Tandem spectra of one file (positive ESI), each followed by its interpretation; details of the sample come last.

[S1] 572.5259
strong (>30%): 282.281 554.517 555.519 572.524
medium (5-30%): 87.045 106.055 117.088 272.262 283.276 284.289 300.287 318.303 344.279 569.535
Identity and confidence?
Ion formula probably C34H70NO5+. Retention 760 s.

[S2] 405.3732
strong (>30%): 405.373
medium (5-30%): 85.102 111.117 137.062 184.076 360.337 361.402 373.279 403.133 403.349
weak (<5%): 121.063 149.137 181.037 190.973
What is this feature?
Small ions: 111.117 C8H15+, 85.102 C6H13+. Retention 761 s.

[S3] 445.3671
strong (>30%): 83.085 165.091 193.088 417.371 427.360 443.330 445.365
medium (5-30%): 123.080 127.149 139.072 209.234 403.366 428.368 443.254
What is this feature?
Precursor loses CO to 417.371. Small ions: 127.149 C9H19+, 83.085 C6H11+. Retention 763 s.

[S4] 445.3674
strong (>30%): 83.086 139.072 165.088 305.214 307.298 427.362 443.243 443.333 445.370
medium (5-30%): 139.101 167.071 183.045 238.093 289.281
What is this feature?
Ion formula probably C29H49O3+. Much of the strong signal is not assigned to this ion. Retention 764 s.

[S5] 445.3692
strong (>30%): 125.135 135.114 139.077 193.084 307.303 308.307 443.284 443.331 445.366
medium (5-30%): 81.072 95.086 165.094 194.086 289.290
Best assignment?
Ion formula probably C29H49O3+. This scan alone may not settle the call. Retention 765 s.

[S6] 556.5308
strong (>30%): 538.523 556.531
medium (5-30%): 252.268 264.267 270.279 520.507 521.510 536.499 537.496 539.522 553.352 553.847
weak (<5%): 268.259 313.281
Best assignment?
Composition C34H70NO4+; not identified further. This scan alone may not settle the call. Retention 766 s.

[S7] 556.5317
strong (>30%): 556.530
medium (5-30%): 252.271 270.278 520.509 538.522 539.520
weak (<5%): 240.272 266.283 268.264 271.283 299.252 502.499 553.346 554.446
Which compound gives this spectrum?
Ion formula probably C34H70NO4+. This scan alone may not settle the call. Retention 768 s.

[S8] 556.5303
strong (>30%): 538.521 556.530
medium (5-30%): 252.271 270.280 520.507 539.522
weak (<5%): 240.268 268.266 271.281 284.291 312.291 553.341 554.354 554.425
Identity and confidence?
Likely formula C34H69NO4 ([M+H]+, ion C34H70NO4+). This scan alone may not settle the call. Retention 769 s.
Peaks: m/z 556.530 C34H70NO4+ precursor; m/z 538.521 C34H68NO3+ (H2O lost); m/z 520.507 C34H66NO2+ (2 H2O lost); m/z 270.280 C17H36NO+

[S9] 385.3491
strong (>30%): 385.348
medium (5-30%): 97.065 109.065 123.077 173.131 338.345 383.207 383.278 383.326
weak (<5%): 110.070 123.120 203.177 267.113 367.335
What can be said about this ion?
Small ions: 109.065 C7H9O+, 97.065 C6H9O+. Retention 770 s.

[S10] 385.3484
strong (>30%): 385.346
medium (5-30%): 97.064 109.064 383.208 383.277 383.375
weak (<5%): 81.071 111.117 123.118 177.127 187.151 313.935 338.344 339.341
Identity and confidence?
Small ions: 111.117 C8H15+. Retention 771 s.

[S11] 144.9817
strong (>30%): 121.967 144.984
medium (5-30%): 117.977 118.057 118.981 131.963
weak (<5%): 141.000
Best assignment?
Reads as inorganic or metal-containing ion. Retention 771 s.

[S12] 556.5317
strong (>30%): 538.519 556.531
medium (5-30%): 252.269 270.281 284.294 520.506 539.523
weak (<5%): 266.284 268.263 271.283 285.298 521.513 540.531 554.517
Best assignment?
Likely formula C34H69NO4 ([M+H]+, ion C34H70NO4+). This scan alone may not settle the call. Retention 772 s.
Peaks: m/z 556.531 C34H70NO4+ precursor; m/z 538.519 C34H68NO3+ (H2O lost); m/z 284.294 C18H38NO+; m/z 268.263 C17H34NO+; m/z 266.284 C18H36N+; m/z 252.269 C17H34N+

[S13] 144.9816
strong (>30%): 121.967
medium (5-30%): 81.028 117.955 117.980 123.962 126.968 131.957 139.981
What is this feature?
Reads as inorganic or metal-containing ion. Retention 774 s.

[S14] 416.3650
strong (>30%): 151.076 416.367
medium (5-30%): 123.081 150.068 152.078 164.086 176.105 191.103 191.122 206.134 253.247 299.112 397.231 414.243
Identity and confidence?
Small ions: 151.076 C9H11O2+, 123.081 C8H11O+. Retention 783 s.

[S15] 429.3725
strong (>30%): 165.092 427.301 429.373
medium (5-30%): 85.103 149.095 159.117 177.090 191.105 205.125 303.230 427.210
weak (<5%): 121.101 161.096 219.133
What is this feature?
Composition C29H49O2+; not identified further. Retention 783 s.

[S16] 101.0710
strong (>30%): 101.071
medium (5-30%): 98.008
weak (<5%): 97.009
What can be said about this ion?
Ion formula probably C4H9N2O+. Retention 787 s.

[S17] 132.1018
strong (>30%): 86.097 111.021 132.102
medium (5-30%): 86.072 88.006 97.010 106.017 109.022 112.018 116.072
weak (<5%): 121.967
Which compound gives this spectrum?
[M+H]+ of C6H13NO2; a weak lead is Leucine, CC(C)CC(N)C(=O)O or something close to it. Class: Carboxylic acids and derivatives. This scan alone may not settle the call. Retention 789 s.
Candidates for C6H13NO2 [M+H]+, with the chance of each: Leucine, CC(C)CC(N)C(=O)O, p=58%; Isoleucine, CCC(C)C(N)C(=O)O, p=8%; none of these, p=34%
Peaks: m/z 132.102 C6H14NO2+ precursor; m/z 86.097 C5H12N+ (CH2O2 lost)

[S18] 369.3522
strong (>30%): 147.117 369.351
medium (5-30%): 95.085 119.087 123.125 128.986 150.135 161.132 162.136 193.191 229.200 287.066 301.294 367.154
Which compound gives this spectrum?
Composition C27H45+; not identified further. This scan alone may not settle the call. Retention 789 s.

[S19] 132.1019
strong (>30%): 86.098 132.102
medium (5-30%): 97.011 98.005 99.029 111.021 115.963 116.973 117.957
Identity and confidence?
Composition C6H14NO2+; not identified further. This scan alone may not settle the call. Retention 791 s.

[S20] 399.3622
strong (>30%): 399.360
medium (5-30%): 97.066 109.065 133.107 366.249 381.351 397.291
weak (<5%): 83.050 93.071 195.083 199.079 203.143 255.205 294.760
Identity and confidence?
Ion formula probably C28H47O+. Retention 791 s.

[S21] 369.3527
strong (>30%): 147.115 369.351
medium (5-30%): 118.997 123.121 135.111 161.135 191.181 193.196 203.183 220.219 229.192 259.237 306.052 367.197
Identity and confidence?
Ion formula probably C27H45+. This scan alone may not settle the call. Retention 791 s.

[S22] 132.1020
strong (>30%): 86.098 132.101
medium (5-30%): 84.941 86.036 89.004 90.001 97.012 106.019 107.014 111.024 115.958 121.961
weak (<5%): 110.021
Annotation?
Composition C6H14NO2+; not identified further. This scan alone may not settle the call. Retention 792 s.

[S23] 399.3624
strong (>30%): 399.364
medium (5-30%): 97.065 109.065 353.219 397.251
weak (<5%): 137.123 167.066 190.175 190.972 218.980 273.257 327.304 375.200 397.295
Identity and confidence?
Ion formula probably C28H47O+. Retention 792 s.

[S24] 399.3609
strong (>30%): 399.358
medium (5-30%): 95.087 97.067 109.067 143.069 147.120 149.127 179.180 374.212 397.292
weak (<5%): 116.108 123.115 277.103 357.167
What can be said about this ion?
Small ions: 116.108 C6H14NO+. Retention 793 s.

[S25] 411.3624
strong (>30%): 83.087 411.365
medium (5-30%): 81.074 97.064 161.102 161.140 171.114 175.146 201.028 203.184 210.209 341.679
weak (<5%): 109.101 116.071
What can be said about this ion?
Ion formula probably C29H47O+. Another ion of the same compound would help confirm this. Retention 795 s.

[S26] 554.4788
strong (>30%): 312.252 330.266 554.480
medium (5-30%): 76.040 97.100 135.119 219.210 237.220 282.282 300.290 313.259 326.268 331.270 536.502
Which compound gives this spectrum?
Ion formula probably C33H64NO5+. This scan alone may not settle the call. Retention 795 s.

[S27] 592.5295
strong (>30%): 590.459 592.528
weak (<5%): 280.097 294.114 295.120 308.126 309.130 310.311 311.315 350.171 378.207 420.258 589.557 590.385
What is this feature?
Ion formula probably C35H71NNaO4+. Another ion of the same compound would help confirm this. Retention 798 s.

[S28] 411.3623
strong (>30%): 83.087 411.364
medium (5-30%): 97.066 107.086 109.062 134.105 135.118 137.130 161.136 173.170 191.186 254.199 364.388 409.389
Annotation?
Small ions: 107.086 C8H11+. Retention 798 s.

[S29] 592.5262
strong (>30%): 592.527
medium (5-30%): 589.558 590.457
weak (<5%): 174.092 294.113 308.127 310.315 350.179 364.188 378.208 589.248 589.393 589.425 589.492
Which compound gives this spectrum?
Composition C35H71NNaO4+; not identified further. Another ion of the same compound would help confirm this. Retention 799 s.

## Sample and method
Species: Mus musculus
Mass spectrometer: Bruker impact HD (Q-TOF)
Material: cecum
Time: embryonic day 17.5
Title: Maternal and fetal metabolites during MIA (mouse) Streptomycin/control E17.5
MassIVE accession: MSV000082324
